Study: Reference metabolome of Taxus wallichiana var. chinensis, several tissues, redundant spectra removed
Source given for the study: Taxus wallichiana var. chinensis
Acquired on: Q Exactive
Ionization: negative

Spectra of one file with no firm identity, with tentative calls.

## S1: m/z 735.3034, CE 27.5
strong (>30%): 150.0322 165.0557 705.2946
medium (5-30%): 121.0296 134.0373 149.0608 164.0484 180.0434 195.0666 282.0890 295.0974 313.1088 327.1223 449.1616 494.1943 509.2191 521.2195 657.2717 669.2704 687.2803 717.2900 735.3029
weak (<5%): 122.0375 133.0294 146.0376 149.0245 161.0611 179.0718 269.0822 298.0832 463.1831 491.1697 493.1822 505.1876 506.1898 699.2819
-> Mass differences fit CH2O to 705.2946. Formula candidates: C41H43N4O9- 0.39.

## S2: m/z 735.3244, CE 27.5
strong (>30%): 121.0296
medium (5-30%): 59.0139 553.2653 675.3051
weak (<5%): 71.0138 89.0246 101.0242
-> Peaks explained: 553.2653 C28H41O11-, 121.0296 C7H5O2-, 59.0139 C2H3O2-. Ion formula probably C37H51O15-.

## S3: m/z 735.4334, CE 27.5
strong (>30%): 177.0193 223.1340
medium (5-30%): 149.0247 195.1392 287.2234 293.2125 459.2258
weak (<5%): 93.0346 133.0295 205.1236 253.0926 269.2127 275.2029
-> Formula candidates: C41H59N4O8- 0.21.

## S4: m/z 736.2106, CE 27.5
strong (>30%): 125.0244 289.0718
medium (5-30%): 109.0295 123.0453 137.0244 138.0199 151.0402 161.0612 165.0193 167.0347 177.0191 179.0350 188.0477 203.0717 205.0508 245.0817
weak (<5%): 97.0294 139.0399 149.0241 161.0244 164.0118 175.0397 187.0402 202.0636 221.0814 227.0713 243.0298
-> Small ions: 125.0244 C6H5O3-, 123.0453 C7H7O2-, 109.0295 C6H5O2-. Formula candidates: C33H38NO18- 0.37.

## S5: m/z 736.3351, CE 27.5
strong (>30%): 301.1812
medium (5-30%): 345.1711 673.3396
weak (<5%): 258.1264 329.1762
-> Formula candidates: C40H50NO12- 0.30.

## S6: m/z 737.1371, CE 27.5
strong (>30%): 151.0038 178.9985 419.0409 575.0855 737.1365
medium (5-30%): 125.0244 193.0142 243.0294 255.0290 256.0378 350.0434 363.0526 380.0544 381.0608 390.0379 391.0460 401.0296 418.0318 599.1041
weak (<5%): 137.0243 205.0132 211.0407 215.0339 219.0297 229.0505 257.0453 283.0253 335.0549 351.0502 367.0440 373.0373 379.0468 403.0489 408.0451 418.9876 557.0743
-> Mass differences fit C6H10O5 to 575.0855. Small ions: 125.0244 C6H5O3-.

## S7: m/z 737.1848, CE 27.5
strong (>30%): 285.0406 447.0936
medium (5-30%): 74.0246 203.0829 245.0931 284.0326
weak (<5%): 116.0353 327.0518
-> Small ions: 74.0246 C2H4NO2-. Formula candidates: C35H33N2O16- 0.20; C23H37N4O23- 0.15.

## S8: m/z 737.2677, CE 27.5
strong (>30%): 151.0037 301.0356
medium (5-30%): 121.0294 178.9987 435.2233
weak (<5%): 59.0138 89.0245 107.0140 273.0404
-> Formula candidates: C35H45O17- 0.58; C36H41N4O13- 0.14. If right, neutral C35H46O17, [M-H]-.

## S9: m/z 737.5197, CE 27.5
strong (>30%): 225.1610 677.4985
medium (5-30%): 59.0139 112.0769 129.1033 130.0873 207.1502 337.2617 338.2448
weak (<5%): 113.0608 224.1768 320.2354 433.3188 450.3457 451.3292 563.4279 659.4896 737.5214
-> Mass differences fit C2H4O2 to 677.4985. Small ions: 130.0873 C6H12NO2-, 129.1033 C6H13N2O-, 112.0769 C6H10NO-, 59.0139 C2H3O2-.

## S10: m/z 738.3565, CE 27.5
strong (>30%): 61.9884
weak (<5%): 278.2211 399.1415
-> No annotation.

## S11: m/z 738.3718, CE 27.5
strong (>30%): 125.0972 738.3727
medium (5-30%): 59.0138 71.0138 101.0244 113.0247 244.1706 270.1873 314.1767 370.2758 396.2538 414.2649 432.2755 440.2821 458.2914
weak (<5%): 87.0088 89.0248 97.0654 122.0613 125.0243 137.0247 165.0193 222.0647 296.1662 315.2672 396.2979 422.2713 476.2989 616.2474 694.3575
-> Mass differences fit C12H20O10 to 414.2649. Small ions: 125.0972 C8H13O-, 125.0243 C6H5O3-, 113.0247 C5H5O3-, 101.0244 C4H5O3-, 89.0248 C3H5O3-, 87.0088 C3H3O3-, 71.0138 C3H3O2-, 59.0138 C2H3O2-. Often a marker: 113.0247 (hexuronic acid or hexose fragment); isomers are possible. Formula candidates: C37H56NO14- 0.37.

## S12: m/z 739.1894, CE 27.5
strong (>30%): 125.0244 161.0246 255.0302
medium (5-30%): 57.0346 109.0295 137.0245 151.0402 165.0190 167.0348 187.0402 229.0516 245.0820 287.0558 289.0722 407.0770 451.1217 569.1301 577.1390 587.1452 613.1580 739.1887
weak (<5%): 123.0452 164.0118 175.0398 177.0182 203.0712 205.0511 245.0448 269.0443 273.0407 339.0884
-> Fragment formulas: 569.1301 C28H25O13-, 289.0722 C15H13O6-, 161.0246 C9H5O3-, 151.0402 C8H7O3-, 137.0245 C7H5O3-, 125.0244 C6H5O3-. Tentatively OCC1OC(OC2C(c3ccc(O)c(O)c3)Oc3cc(O)cc(O)c3C2c2c(O)cc(O)c3c2OC(c2ccc(O)c(O)c2)C(O)C3)C(O)C(O)C1O or a related isomer (C36H36O17, [M-H]-). Class: Flavonoids.

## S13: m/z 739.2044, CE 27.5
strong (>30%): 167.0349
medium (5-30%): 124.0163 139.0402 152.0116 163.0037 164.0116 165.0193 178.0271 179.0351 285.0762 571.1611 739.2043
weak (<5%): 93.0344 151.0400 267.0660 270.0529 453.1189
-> Ion formula probably C40H35O14-.

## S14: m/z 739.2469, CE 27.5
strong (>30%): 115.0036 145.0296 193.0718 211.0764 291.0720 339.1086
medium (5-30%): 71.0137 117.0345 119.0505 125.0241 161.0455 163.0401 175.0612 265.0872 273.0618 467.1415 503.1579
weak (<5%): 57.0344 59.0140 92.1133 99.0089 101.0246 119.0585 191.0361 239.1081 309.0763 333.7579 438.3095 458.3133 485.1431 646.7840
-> Ion formula probably C34H43O18-.

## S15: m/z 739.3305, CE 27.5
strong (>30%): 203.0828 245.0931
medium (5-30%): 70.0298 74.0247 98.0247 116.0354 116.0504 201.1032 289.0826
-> Small ions: 116.0504 C8H6N-, 116.0354 C4H6NO3-, 98.0247 C4H4NO2-, 74.0247 C2H4NO2-, 70.0298 C3H4NO-. Often a marker: 74.0247 (glycinate); isomers are possible.

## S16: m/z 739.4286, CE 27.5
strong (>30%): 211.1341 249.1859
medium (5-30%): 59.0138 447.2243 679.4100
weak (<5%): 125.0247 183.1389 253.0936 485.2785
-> Small ions: 59.0138 C2H3O2-. Formula candidates: C40H59N4O9- 0.08.
